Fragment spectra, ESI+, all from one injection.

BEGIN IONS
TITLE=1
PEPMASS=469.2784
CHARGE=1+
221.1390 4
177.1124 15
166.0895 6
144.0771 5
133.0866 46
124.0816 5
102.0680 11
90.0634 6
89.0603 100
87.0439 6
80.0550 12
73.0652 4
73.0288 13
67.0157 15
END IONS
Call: No confident match or formula. Eluted at 719 s.

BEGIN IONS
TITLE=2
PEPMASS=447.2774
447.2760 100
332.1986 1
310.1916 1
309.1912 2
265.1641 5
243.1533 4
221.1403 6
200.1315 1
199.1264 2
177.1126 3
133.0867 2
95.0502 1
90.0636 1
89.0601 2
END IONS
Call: Unassigned. Eluted at 719 s.

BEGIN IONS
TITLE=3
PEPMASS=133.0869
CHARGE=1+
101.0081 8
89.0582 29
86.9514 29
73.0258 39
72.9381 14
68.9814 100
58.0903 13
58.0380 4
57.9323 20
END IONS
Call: The ion is C6H13O3+. This scan alone may not settle the call. Much of the strong signal is not assigned to this ion. Eluted at 721 s.

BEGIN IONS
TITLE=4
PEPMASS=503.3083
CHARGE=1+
482.2750 8
481.9201 8
338.0943 6
278.1046 5
233.0680 11
197.0897 10
177.1127 8 C8H17O4+ (*CCOCCOCCOCCO)
145.0167 5
133.0860 27 C6H13O3+ (*CCOCCOCCO)
131.0672 6
105.0660 5
97.0665 8
89.0595 100 C4H9O2+ (*CCOCCO)
87.0457 13
END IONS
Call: [M+H]+ of C22H46O12, probably undecaethylene glycol, OCCOCCOCCOCCOCCOCCOCCOCCOCCOCCOCCO. Likely class: Organooxygen compounds. This scan alone may not settle the call. Eluted at 721 s.
Possible structures for C22H46O12 [M+H]+ (probability): 71% undecaethylene glycol, OCCOCCOCCOCCOCCOCCOCCOCCOCCOCCOCCO; 29% something else

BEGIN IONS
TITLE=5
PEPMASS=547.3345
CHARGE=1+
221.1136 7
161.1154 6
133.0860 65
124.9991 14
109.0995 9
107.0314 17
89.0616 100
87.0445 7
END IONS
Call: Best ion formula, uncertain: C24H51O13+. This scan alone may not settle the call. Much of the strong signal is not assigned to this ion. Eluted at 725 s.

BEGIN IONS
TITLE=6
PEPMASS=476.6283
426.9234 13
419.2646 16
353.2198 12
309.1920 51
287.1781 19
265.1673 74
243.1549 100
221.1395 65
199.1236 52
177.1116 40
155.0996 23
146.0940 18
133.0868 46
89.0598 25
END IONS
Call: Unknown. Eluted at 730 s.

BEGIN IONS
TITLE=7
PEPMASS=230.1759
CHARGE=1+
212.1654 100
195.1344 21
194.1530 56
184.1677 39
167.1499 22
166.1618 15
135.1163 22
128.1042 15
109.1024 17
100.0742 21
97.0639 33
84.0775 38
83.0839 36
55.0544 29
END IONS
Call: The ion is C12H24NO3+. Eluted at 742 s.

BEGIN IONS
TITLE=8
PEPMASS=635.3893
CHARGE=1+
380.3931 15
271.1645 12
202.1296 19
177.1123 36 C8H17O4+ (*CCOCCOCCOCCO)
161.0977 9
133.0862 59 C6H13O3+ (*CCOCCOCCO)
131.0856 9 C10H11+
125.0917 9
119.0881 13
89.0597 100 C4H9O2+ (*CCOCCO)
79.0539 15 C6H7+
73.0291 11 C3H5O2+
68.0552 11
67.0499 11
END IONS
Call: [M+H]+ of C28H58O15, probably HO-PEG14-OH, OCCOCCOCCOCCOCCOCCOCCOCCOCCOCCOCCOCCOCCOCCO. Eluted at 743 s.
Possible structures for C28H58O15 [M+H]+ (probability): 83% HO-PEG14-OH, OCCOCCOCCOCCOCCOCCOCCOCCOCCOCCOCCOCCOCCOCCO; 17% something else

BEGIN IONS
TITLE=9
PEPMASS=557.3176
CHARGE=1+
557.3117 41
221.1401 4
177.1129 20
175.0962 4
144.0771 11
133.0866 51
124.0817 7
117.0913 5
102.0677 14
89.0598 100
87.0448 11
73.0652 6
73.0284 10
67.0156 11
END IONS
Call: Unassigned. Eluted at 744 s.

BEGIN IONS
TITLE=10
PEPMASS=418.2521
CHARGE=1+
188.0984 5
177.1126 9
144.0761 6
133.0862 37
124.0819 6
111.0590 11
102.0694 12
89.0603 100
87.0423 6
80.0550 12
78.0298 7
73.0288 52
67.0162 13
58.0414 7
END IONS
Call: No confident match or formula. Eluted at 747 s.

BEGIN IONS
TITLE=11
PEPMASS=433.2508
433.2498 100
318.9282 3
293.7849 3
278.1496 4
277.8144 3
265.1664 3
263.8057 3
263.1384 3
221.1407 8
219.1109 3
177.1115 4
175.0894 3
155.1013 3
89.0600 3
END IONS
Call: No confident match or formula. Eluted at 750 s.

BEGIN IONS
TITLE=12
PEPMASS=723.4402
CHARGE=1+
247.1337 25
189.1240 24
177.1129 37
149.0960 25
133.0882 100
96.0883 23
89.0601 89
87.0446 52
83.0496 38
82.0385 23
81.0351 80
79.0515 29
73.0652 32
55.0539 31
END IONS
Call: Best ion formula, uncertain: C32H67O17+. Much of the strong signal is not assigned to this ion. Eluted at 751 s.

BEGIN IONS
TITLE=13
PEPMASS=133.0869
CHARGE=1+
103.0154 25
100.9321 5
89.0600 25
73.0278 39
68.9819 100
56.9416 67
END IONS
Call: Best ion formula, uncertain: C6H13O3+. Possibly formed in the source. Much of the strong signal is not assigned to this ion. Eluted at 751 s.

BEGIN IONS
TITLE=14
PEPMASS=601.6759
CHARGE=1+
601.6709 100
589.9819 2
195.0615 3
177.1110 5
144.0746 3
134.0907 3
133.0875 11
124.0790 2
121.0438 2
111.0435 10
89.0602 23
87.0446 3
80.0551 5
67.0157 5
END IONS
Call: Unknown. Eluted at 754 s.

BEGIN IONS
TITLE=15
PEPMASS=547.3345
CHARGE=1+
501.0399 9
331.1974 8
177.1115 14
169.1006 8 C13H13+
159.1031 11
133.0860 59 C6H13O3+ (*CCOCCOCCO)
133.0620 6
131.0726 11
109.0655 10 C7H9O+
89.0600 100 C4H9O2+ (*CCOCCO)
87.0463 5
END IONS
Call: [M+H]+ of C24H50O13, probably dodecaethylene glycol, OCCOCCOCCOCCOCCOCCOCCOCCOCCOCCOCCOCCO. Likely class: Organooxygen compounds. This scan alone may not settle the call. Eluted at 761 s.
Possible structures for C24H50O13 [M+H]+ (probability): 72% dodecaethylene glycol, OCCOCCOCCOCCOCCOCCOCCOCCOCCOCCOCCOCCO; 28% something else

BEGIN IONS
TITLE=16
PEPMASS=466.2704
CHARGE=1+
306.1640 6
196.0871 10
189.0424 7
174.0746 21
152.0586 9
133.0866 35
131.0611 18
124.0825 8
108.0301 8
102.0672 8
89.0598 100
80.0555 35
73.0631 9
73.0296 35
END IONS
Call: Unassigned. Eluted at 765 s.

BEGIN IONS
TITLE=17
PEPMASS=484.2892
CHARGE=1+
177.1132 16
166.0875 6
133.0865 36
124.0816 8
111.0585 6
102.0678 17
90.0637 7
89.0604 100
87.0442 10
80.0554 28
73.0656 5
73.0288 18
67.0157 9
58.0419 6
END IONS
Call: Unknown. Eluted at 766 s.

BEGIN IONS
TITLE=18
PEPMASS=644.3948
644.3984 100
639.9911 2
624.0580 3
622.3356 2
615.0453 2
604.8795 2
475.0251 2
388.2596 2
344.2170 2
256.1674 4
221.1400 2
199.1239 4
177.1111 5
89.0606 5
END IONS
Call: Not annotated. Eluted at 768 s.

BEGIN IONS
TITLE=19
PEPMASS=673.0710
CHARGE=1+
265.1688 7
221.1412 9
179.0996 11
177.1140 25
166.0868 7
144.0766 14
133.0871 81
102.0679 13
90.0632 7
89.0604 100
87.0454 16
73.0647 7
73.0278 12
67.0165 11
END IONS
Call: Unassigned. Eluted at 777 s.

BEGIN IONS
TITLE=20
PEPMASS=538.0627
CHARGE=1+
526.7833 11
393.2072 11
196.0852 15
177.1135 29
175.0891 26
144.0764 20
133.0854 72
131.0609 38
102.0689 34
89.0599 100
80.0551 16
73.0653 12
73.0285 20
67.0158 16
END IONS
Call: Unassigned. Eluted at 779 s.

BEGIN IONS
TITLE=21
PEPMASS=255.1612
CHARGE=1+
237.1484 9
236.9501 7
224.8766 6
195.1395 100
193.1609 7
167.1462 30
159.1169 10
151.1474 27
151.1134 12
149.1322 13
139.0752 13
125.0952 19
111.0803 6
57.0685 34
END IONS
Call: Mass differences fit C2H4O2 to 195.1395. Eluted at 783 s.

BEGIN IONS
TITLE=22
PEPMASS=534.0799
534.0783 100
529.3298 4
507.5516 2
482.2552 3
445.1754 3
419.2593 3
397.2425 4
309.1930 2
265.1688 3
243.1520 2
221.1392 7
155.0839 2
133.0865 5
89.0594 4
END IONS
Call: No annotation. Eluted at 786 s.

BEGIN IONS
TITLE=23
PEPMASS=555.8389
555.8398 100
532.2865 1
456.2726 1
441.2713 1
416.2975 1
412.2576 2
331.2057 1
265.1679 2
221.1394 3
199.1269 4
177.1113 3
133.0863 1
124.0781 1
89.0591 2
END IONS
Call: No confident match or formula. Eluted at 786 s.

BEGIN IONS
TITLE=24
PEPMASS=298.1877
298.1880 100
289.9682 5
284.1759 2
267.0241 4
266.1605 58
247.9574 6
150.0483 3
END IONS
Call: Mass differences fit CH4O to 266.1605. Ranked ion formulas (unconfirmed): C12H28NO7+ 0.15. Eluted at 795 s.

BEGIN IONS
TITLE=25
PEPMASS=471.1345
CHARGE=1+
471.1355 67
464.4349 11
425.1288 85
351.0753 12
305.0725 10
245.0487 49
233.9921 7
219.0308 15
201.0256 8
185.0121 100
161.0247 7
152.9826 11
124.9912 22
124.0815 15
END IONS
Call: Mass differences fit CH2O2 to 425.1288. Ranked ion formulas (unconfirmed): C22H23N4O6S+ 0.09. Eluted at 802 s.

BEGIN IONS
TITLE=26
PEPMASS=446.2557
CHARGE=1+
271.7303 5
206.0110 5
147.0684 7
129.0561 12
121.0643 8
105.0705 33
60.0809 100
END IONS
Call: Unknown. Eluted at 803 s.

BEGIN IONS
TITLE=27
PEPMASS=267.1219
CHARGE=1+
267.1190 9 precursor
220.8836 4
217.0843 8
165.1294 20
147.0653 9 C6H11O4+ (loss of C6H9NaO)
141.9029 7
121.0641 100 C8H9O+ (loss of C4H11NaO4)
93.0687 20
91.0419 26
85.0300 15
69.0336 53 C4H5O+ (loss of C8H15NaO4)
61.0283 40 C2H5O2+
53.0374 12
END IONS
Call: Best ion formula, uncertain: C12H20NaO5+. This spectrum alone may not be enough to confirm it. Eluted at 803 s.

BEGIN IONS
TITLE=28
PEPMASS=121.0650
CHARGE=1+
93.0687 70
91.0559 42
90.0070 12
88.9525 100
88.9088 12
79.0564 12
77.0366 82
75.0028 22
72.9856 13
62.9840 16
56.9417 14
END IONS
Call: Best ion formula, uncertain: C8H9O+. This scan alone may not settle the call. Much of the strong signal is not assigned to this ion. Eluted at 804 s.

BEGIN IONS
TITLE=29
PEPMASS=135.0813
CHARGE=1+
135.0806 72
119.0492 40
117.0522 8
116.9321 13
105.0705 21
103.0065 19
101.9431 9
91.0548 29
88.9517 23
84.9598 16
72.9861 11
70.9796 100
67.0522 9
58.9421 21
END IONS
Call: C9H11O+; most likely C9H10O as [M+H]+. No structure assigned. Much of the strong signal is not assigned to this ion. Eluted at 804 s.

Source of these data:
Species: Mus musculus
Instrument: 6545 Q-TOF LC/MS
Material: bronchoalveolar lavage fluid
Health: healthy
Treatment: untreated control
Latitude and longitude as deposited: 40.00 N, 83.02 W
Extract: chloroform-methanol-water (1:3:1)
Project: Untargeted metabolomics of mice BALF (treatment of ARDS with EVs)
